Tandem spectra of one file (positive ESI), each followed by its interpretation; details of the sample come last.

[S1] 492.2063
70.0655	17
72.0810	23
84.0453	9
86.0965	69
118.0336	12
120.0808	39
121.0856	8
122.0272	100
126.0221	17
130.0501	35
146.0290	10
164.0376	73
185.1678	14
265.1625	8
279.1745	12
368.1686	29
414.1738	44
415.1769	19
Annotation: Fragments with one fitting formula: 130.0501 C5H8NO3+, 120.0808 C8H10N+, 86.0965 C5H12N+, 84.0453 C4H6NO+, 72.0810 C4H10N+, 70.0655 C4H8N+. Often a marker: 120.0808 (phenylalanine immonium), 86.0965 (leucine or isoleucine immonium), 70.0655 (proline immonium); isomers are possible. Retention 3.2 min.

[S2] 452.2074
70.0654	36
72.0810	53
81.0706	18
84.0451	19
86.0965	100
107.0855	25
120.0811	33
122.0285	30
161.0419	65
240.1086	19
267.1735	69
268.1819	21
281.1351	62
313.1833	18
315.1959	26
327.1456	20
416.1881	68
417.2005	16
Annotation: Mass differences fit 2 H2O to 416.1881. Fragments with one fitting formula: 120.0811 C8H10N+, 107.0855 C8H11+, 86.0965 C5H12N+, 84.0451 C4H6NO+, 81.0706 C6H9+, 72.0810 C4H10N+, 70.0654 C4H8N+. Often a marker: 120.0811 (phenylalanine immonium), 86.0965 (leucine or isoleucine immonium), 84.0451 (glutamate or glutamine fragment); isomers are possible. Retention 3.1 min.

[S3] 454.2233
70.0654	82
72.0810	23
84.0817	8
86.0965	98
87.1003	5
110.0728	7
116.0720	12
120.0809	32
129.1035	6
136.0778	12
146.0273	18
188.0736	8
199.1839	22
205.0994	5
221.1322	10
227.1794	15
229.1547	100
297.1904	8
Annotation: Fragments with one fitting formula: 120.0809 C8H10N+, 86.0965 C5H12N+, 84.0817 C5H10N+, 72.0810 C4H10N+, 70.0654 C4H8N+. Often a marker: 120.0809 (phenylalanine immonium), 86.0965 (leucine or isoleucine immonium), 70.0654 (proline immonium); isomers are possible. Retention 2.8 min.

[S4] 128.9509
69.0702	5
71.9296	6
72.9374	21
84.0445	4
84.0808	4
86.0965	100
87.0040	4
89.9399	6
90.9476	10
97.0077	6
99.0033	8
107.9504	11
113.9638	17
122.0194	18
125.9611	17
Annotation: Probably not a sample metabolite as such: iron adduct ion, FeC2H3NO2+. Retention 0.1 min.

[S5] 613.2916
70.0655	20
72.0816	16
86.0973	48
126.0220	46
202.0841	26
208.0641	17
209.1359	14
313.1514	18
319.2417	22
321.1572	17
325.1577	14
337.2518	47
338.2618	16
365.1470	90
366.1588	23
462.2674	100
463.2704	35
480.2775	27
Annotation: Fragments with one fitting formula: 86.0973 C5H12N+, 72.0816 C4H10N+, 70.0655 C4H8N+. Often a marker: 86.0973 (leucine or isoleucine immonium), 70.0655 (proline immonium); isomers are possible. Retention 3.2 min.

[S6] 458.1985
81.0708	7	C6H9+
84.0445	9	C4H6NO+
86.0972	6	C5H12N+
126.0221	20	C2H8NO3S+
130.0502	40	C5H8NO3+
132.0118	10	C4H6NO2S+
161.0442	7	C6H9O5+
162.0220	100	C5H8NO3S+
163.0269	7
193.1020	13	C15H13+
208.0669	8
225.0731	8	C15H13S+
249.1634	79	C19H21+
250.1670	19
281.1394	10	C15H21O5+
317.2321	6
335.2360	20	C24H31O+
370.1825	10
Annotation: Tentative composition C25H32NO5S+. This ion alone may not settle the call. Retention 3.5 min.

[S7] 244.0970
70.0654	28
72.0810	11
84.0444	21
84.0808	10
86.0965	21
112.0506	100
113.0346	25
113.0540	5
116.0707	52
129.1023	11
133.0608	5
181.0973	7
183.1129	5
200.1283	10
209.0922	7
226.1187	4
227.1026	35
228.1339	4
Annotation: Fragments with one fitting formula: 86.0965 C5H12N+, 84.0444 C4H6NO+, 72.0810 C4H10N+, 70.0654 C4H8N+. Often a marker: 86.0965 (leucine or isoleucine immonium), 84.0444 (glutamate or glutamine fragment), 70.0654 (proline immonium); isomers are possible. Retention 0.4 min.

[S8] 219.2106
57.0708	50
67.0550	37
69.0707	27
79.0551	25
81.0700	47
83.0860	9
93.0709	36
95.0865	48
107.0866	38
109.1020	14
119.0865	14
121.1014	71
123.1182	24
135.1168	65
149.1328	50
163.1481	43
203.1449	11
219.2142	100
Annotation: Mass differences fit C4H8 to 163.1481. Candidate ion formulas, none certain: C16H27+, score 0.89. Assuming C16H27+: peaks explained: 163.1481 C12H19+, 149.1328 C11H17+, 135.1168 C10H15+, 121.1014 C9H13+, 119.0865 C9H11+, 109.1020 C8H13+, 107.0866 C8H11+, 95.0865 C7H11+, 93.0709 C7H9+, 83.0860 C6H11+, 81.0700 C6H9+, 79.0551 C6H7+, 69.0707 C5H9+, 67.0550 C5H7+, 57.0708 C4H9+. Retention 5.3 min.

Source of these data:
Sample origin: Mus musculus
Acquired on: Q-Exactive
Preparation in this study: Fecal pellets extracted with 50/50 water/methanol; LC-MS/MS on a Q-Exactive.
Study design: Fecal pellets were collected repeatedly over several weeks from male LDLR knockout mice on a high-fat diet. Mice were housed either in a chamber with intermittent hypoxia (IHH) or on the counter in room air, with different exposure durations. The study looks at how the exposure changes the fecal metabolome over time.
This injection: extract: 50/50 water/methanol; latitude and longitude as deposited: 32.84 N, 117.26 W; genotype: LDLR knockout; setting: In chamber; cage: 2; time: collection 2; dose: 8 weeks; medium: high-fat diet; treatment: intermittent hypoxia (IHH); material: feces
Data set: Mouse Fecal Metabolites
